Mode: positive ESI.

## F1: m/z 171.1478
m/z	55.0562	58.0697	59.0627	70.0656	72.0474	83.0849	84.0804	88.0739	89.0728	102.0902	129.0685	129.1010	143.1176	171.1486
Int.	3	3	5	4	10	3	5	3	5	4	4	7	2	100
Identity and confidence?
Composition C9H19N2O+; not identified further. A better scan would help confirm this. RT 8 s.

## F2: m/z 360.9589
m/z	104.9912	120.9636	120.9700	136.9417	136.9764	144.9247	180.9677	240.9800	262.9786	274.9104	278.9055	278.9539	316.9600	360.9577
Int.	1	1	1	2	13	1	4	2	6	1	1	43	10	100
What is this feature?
Likely inorganic or metal-containing ion. RT 23 s.

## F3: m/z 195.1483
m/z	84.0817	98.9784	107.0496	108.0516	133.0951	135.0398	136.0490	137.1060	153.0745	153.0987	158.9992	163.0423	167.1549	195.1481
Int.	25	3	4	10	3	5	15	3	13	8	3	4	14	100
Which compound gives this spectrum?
Tentative composition C11H19N2O+. RT 30 s.

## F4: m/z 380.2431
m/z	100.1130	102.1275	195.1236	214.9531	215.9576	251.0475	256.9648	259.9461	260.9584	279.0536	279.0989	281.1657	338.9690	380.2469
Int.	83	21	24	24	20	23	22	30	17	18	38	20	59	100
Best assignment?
Low-mass fragments fit 102.1275 C6H16N+, 100.1130 C6H14N+. RT 32 s.

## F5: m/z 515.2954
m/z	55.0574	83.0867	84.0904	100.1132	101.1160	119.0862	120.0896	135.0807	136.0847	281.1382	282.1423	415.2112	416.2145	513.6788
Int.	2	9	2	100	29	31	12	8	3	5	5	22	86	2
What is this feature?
Low-mass fragments fit 119.0862 C9H11+, 100.1132 C6H14N+. RT 48 s.

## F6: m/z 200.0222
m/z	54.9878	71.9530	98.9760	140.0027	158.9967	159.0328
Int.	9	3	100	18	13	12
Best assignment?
Probably not a sample metabolite as such: calcium adduct ion, CaC6H10NO4+. RT 64 s.

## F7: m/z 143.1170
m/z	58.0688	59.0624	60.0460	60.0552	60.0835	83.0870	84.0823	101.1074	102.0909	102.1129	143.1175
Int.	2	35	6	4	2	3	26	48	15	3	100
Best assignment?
Tentative composition C7H15N2O+. The call may need more than this one scan. RT 74 s.

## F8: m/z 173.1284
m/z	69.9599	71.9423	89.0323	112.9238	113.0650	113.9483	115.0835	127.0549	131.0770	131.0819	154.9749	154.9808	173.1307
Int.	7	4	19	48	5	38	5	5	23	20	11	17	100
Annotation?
Neutral losses: C3H6 to 131.0819. RT 75 s.

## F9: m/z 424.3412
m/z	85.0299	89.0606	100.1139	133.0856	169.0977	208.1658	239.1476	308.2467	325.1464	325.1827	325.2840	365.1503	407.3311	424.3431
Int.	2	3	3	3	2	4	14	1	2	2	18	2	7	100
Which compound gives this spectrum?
Low-mass fragments fit 89.0606 C4H9O2+. RT 80 s.

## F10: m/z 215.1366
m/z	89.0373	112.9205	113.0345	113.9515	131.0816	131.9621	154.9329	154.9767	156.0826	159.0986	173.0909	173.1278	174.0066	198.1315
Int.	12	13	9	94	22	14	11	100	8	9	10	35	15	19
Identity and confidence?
Neutral losses: C3H6 to 173.0909. RT 83 s.

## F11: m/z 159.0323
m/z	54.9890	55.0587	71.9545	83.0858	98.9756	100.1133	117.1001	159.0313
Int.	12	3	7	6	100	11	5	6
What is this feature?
Likely inorganic or metal-containing ion. RT 95 s.

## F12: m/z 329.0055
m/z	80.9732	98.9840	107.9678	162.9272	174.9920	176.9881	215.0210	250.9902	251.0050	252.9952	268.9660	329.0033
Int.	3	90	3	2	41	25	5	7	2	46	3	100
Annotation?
Tentative composition C9H19Cl3O4P+. What was isolated is the M+2 isotope of that ion. RT 96 s.

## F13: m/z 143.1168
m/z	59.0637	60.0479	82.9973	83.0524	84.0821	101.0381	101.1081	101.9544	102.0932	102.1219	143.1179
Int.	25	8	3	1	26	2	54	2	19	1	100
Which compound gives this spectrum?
Tentative composition C7H15N2O+. The call may need more than this one scan. RT 100 s.

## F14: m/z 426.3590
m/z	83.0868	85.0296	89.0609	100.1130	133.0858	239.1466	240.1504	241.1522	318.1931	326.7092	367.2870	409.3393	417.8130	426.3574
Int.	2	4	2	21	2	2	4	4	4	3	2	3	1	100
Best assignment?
Low-mass fragments fit 100.1130 C6H14N+, 89.0609 C4H9O2+. Ranked ion formulas (unconfirmed): C25H48NO4+ (27% of fragment height). RT 106 s.

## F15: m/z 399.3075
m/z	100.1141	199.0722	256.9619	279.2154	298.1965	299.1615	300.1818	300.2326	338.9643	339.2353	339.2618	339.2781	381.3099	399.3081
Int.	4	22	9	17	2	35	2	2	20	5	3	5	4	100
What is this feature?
Composition C21H44NaO5+; not identified further. This ion alone may not settle the call. RT 134 s.

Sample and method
Species: Homo sapiens
Clinical group: scleroderma, low risk of PAH
Method: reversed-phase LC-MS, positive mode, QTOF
Treatment: rest
Material: plasma
Study: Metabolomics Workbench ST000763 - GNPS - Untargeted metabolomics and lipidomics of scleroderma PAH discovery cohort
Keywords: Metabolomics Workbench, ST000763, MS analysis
